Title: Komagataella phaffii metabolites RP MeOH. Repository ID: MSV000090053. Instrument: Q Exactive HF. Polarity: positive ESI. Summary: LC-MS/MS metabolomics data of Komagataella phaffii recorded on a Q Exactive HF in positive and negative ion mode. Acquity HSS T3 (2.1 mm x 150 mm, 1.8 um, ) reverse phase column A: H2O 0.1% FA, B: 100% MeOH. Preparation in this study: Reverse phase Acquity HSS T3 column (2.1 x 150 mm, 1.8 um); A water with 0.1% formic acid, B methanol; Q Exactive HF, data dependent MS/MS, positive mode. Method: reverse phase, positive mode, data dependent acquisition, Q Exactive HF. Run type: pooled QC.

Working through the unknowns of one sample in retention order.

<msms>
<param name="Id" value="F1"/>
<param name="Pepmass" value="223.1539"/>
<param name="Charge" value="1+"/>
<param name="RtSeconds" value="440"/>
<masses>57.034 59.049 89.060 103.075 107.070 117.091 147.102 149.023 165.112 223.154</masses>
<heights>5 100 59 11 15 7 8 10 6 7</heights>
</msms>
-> Assigned ions: 147.102 C7H15O3+, 117.091 C6H13O2+, 107.070 C4H11O3+, 103.075 C5H11O2+, 89.060 C4H9O2+, 59.049 C3H7O+. Likely Tetraglyme, COCCOCCOCCOCCOC or a close isomer (C10H22O5, [M+H]+). Likely class: Organooxygen compounds.
Ranked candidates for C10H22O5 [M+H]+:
  Tetraglyme, COCCOCCOCCOCCOC, p=0.38
  CC(O)COC(C)COCCOCCO (in silico), p=0.04
  other, p=0.58

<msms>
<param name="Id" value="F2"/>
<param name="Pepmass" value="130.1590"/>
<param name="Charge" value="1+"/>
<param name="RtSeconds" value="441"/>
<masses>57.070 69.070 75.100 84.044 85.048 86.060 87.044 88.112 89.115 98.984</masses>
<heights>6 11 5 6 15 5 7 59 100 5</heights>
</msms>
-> Losses from the precursor: C3H6 to 88.112. Fragment formulas: 88.112 C5H14N+, 69.070 C5H9+, 57.070 C4H9+. Ion formula C8H20N+; adduct and structure open. Some main peaks are unassigned, so the spectrum may be mixed.

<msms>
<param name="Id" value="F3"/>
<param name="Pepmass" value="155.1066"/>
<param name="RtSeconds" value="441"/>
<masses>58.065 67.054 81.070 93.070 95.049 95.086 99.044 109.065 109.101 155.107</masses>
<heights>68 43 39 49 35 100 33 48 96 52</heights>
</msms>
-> Losses from the precursor: CH2O2 to 109.101, C2H6O to 109.065, C4H8 to 99.044, C2H4O2 to 95.086. Assigned ions: 109.101 C8H13+, 109.065 C7H9O+, 95.086 C7H11+, 93.070 C7H9+, 81.070 C6H9+, 67.054 C5H7+. Ion C9H15O2+, likely [M+H]+ of C9H14O2; structure open.

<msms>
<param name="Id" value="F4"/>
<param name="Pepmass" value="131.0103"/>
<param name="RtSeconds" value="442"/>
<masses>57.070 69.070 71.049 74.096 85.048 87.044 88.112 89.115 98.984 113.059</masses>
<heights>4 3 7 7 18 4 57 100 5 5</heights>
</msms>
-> No confident formula. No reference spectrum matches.

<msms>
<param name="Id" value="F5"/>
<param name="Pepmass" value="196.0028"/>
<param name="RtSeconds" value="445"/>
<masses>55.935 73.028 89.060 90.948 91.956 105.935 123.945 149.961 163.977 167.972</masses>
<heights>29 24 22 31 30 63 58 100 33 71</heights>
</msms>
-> Likely inorganic or metal-containing ion.

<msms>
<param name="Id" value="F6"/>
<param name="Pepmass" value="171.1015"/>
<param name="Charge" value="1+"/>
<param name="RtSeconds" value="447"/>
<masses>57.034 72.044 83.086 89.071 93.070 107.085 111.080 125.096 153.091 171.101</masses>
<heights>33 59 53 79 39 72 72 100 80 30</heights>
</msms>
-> Losses from the precursor: H2O to 153.091, CH2O2 to 125.096, C2H4O2 to 111.080, CH2O2 + H2O to 107.085. Fragment formulas: 153.091 C9H13O2+, 125.096 C8H13O+. Ion C9H15O3+, likely [M+H]+ of C9H14O3; structure open.

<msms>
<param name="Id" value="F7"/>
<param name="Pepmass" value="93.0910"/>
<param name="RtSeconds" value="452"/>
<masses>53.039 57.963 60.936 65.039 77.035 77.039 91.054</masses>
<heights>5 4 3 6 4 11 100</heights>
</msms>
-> No confident formula. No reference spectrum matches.

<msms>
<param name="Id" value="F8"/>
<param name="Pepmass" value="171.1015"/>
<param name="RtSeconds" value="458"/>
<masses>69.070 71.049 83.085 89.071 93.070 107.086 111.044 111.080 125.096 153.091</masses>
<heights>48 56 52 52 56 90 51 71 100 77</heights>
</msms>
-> Losses from the precursor: H2O to 153.091, CH2O2 to 125.096, C2H4O2 to 111.080, CH2O2 + H2O to 107.086. Ion C9H15O3+, likely [M+H]+ of C9H14O3; structure open.

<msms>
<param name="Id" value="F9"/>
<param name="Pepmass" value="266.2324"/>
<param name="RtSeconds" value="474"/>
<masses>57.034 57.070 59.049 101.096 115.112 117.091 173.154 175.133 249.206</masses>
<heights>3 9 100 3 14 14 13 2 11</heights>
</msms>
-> Losses from the precursor: NH3 to 249.206. Fragments: 249.206 C13H29O4+, 173.154 C10H21O2+, 117.091 C6H13O2+, 115.112 C7H15O+, 59.049 C3H7O+, 57.070 C4H9+. Tentatively Tri(propylene glycol) butyl ether, CCCCOCC(C)OCC(C)OCC(C)O or a related isomer (C13H28O4, [M+NH4]+). Likely class: Organooxygen compounds.
Ranked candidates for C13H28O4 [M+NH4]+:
  Tri(propylene glycol) butyl ether, CCCCOCC(C)OCC(C)OCC(C)O, p=0.19
  3-[3-(3-butoxypropoxy)propoxy]propan-1-ol, CCCCOCCCOCCCOCCCO, p=0.14
  other, p=0.67

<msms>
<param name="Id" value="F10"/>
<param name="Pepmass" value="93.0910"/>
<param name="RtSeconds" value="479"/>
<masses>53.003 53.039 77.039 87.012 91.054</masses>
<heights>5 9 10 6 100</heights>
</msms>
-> No confident formula. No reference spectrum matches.

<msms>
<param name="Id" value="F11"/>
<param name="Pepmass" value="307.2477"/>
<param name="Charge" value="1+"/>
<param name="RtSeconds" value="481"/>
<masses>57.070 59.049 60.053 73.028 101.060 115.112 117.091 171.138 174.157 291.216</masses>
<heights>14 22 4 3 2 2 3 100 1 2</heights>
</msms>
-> Ion formula C16H35O5+; adduct and structure open. This scan alone may not settle the call. Some main peaks are unassigned, so the spectrum may be mixed.

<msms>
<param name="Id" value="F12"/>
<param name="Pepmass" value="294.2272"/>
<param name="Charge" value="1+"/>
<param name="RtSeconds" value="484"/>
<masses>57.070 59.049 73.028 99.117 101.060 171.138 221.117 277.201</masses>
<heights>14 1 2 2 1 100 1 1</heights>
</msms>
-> Ion C14H32NO5+, likely [M+NH4]+ of C14H28O5; structure open. Some main peaks are unassigned, so the spectrum may be mixed.

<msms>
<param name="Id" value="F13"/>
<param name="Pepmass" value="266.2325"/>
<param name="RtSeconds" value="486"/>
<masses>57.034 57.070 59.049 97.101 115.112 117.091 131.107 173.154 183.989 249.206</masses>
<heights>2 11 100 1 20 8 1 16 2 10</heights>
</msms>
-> Losses from the precursor: NH3 to 249.206. Assigned ions: 173.154 C10H21O2+, 115.112 C7H15O+, 59.049 C3H7O+. Tentatively Tri(propylene glycol) butyl ether, CCCCOCC(C)OCC(C)OCC(C)O or a related isomer (C13H28O4, [M+NH4]+). Likely class: Organooxygen compounds.
Ranked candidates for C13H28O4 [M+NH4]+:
  Tri(propylene glycol) butyl ether, CCCCOCC(C)OCC(C)OCC(C)O, p=0.19
  3-[3-(3-butoxypropoxy)propoxy]propan-1-ol, CCCCOCCCOCCCOCCCO, p=0.14
  other, p=0.67

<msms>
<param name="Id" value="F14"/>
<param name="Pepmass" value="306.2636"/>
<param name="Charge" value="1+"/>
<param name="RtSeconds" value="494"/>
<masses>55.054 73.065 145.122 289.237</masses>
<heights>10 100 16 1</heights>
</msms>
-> Assigned ions: 145.122 C8H17O2+, 73.065 C4H9O+. Ion formula probably C16H36NO4+.
Ranked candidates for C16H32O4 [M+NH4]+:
  1,6,11,16-tetraoxacycloicosane, C1CCOCCCCOCCCCOCCCCOC1, p=0.18
  other, p=0.82

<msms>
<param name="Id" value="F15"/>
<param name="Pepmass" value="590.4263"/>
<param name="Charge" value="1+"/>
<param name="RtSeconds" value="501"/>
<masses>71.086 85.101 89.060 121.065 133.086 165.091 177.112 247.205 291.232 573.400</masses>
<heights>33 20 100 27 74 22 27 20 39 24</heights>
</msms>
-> Losses from the precursor: NH3 to 573.400. Main product ions: 291.232 C19H31O2+, 121.065 C8H9O+, 71.086 C5H11+. Tentatively CCCCCCCCCc1ccc(OCCOCCOCCOCCOCCOCCOCCOCCO)cc1 or a related isomer (C31H56O9, [M+NH4]+). Likely class: Phenol ethers.
Ranked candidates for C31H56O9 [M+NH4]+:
  CCCCCCCCCc1ccc(OCCOCCOCCOCCOCCOCCOCCOCCO)cc1, p=0.30
  CCCCCCC(C)(C)c1ccc(OCCOCCOCCOCCOCCOCCOCCOCCO)cc1, p=0.20
  other, p=0.50
